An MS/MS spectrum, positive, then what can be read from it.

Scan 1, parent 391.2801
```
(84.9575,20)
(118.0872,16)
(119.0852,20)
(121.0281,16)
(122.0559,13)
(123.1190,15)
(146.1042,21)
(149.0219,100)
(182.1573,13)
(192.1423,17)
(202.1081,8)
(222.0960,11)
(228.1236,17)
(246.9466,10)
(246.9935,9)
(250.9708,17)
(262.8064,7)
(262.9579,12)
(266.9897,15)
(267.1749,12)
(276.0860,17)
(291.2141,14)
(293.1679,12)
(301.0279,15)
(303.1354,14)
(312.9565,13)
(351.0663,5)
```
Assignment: Small ions: 119.0852 C9H11+, 118.0872 C5H12NO2+. Eluted at 3.5 min.

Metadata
Organism listed for the study: Homo sapiens
Instrument: maXis
Preparation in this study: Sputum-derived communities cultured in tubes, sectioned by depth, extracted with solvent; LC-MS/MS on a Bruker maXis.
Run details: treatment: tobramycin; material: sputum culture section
Study: 3D WinCF Tubes
MassIVE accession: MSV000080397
